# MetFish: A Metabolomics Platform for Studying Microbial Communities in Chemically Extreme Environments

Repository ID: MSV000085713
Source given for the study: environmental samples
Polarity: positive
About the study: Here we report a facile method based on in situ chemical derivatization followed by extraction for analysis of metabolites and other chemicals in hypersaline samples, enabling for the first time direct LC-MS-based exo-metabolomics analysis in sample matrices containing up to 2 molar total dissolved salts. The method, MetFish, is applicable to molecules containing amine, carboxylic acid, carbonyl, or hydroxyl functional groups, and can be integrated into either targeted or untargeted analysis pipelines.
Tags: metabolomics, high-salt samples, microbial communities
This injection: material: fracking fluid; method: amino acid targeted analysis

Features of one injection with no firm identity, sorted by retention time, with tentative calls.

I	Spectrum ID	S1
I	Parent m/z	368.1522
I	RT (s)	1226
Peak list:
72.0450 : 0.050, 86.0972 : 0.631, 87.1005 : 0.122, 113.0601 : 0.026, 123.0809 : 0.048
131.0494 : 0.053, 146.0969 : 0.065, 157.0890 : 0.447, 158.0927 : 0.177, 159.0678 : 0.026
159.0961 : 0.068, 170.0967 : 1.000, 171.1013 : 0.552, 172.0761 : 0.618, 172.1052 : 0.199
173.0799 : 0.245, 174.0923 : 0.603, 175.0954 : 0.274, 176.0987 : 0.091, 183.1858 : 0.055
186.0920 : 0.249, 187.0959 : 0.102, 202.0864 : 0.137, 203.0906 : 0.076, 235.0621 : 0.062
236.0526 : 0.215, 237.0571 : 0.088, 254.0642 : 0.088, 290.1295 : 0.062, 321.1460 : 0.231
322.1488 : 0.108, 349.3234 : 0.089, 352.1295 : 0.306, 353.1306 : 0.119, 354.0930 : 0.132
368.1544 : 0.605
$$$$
By mass alone: 146.0969 C10H12N+, 86.0972 C5H12N+. No confident formula. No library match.

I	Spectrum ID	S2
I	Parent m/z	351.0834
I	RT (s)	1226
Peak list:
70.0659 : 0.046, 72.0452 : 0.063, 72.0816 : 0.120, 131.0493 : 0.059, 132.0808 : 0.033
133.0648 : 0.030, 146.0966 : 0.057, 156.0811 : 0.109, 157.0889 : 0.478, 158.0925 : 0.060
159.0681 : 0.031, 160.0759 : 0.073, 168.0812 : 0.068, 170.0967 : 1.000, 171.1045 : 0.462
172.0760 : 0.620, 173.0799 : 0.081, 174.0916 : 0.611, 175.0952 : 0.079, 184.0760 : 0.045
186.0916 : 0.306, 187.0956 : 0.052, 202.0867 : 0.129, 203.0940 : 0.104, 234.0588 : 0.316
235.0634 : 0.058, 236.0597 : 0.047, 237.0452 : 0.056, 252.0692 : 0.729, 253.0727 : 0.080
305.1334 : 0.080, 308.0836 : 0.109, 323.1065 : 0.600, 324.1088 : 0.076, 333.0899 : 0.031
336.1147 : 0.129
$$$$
Ion formula probably C16H19N2O3S2+.
Annotated peaks: 252.0692 C12H14NO3S+ (loss of C4H5NS) | 234.0588 C12H12NO2S+ (loss of C4H7NOS) | 202.0867 C12H12NO2+ (loss of C4H7NOS2) | 186.0916 C12H12NO+ (loss of C4H7NO2S2) | 184.0760 C12H10NO+ (loss of C4H9NO2S2) | 172.0760 C11H10NO+ (loss of C5H9NO2S2) | 168.0812 C12H10N+ (loss of C4H9NO3S2) | 160.0759 C10H10NO+ (loss of C6H9NO2S2) | 157.0889 C11H11N+• | 156.0811 C11H10N+ (loss of C5H9NO3S2) | 146.0966 C10H12N+ | 131.0493 C9H7O+ | 72.0816 C4H10N+ | 72.0452 C3H6NO+ | 70.0659 C4H8N+

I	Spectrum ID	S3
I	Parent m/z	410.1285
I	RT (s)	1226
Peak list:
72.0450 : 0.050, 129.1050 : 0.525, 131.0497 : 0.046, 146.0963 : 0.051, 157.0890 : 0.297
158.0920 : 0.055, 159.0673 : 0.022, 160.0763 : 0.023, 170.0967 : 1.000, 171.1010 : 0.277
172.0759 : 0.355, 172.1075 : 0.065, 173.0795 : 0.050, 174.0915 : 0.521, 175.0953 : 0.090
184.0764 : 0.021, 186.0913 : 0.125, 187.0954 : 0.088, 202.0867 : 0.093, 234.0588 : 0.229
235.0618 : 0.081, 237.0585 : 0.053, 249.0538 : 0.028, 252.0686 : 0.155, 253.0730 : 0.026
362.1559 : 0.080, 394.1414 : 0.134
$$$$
By mass alone: 72.0450 C3H6NO+. No confident formula. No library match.

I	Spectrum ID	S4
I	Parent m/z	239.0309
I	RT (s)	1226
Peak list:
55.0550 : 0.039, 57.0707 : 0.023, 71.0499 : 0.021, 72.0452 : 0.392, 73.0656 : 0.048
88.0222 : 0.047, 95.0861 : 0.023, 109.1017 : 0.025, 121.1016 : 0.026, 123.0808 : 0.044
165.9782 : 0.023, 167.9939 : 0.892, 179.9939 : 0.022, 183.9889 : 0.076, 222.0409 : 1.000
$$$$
Ion formula probably C10H11N2OS2+. This spectrum alone may not be enough to confirm it.
Annotated peaks: 183.9889 C7H6NOS2+ (loss of C3H5N) | 167.9939 C7H6NS2+ (loss of C3H5NO) | 88.0222 C3H6NS+ (loss of C7H5NOS) | 72.0452 C3H6NO+ (loss of C7H5NS2)

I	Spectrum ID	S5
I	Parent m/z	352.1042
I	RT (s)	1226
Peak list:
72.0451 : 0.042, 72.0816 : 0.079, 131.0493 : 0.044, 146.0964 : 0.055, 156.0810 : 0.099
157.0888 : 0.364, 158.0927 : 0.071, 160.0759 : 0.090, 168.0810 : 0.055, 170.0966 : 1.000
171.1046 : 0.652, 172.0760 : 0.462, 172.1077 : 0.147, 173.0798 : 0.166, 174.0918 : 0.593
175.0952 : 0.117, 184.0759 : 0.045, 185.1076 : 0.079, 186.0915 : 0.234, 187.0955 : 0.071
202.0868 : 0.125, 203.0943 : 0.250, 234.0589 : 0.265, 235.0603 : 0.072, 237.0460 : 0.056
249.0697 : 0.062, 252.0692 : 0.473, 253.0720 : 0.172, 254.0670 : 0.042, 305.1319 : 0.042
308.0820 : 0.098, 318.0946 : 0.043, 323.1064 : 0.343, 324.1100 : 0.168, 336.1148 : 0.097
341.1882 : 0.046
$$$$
Likely formula C16H18N2O5S ([M+H]+, ion C16H19N2O5S+). What was isolated is the M+1 isotope of that ion.

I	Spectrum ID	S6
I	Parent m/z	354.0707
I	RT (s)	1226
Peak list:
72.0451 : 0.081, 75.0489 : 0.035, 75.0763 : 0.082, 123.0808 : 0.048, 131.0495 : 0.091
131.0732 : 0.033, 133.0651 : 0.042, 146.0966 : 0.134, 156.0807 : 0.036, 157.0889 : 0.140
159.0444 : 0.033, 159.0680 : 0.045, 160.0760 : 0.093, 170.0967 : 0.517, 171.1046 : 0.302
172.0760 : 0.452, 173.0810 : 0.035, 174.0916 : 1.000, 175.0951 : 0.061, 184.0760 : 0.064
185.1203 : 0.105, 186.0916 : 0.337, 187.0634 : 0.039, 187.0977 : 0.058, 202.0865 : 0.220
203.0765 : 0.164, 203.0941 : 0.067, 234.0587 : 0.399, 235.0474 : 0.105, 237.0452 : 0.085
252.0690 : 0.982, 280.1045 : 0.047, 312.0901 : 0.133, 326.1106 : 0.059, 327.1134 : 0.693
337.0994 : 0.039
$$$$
Likely calcium adduct ion: CaC17H18N2O2S+.

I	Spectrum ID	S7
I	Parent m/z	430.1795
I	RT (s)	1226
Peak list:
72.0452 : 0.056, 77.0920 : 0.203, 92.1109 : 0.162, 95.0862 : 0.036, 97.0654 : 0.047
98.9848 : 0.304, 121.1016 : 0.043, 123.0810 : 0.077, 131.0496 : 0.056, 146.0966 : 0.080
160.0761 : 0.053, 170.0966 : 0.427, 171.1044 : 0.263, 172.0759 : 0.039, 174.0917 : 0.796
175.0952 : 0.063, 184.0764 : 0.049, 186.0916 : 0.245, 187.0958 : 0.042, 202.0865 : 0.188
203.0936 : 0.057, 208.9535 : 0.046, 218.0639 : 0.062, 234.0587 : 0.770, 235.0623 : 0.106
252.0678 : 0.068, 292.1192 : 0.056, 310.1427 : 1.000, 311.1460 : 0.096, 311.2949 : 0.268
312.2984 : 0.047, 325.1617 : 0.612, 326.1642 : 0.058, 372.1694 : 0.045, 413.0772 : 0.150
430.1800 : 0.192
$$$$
By mass alone: 146.0966 C10H12N+, 123.0810 C8H11O+, 72.0452 C3H6NO+. No confident formula. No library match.

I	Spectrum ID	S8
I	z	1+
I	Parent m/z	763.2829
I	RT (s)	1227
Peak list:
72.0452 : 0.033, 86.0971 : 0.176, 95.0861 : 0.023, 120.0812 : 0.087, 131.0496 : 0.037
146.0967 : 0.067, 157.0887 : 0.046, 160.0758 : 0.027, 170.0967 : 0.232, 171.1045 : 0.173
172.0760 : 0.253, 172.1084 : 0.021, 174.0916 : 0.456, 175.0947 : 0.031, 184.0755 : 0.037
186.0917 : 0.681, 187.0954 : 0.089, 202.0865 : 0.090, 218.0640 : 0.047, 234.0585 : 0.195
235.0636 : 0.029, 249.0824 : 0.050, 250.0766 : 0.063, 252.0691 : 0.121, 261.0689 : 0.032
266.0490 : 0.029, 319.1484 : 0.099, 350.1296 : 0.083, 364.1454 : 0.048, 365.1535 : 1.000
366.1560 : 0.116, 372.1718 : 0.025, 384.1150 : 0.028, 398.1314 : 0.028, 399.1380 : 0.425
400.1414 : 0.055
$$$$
By mass alone: 146.0967 C10H12N+, 120.0812 C8H10N+, 86.0971 C5H12N+. No confident formula. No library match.
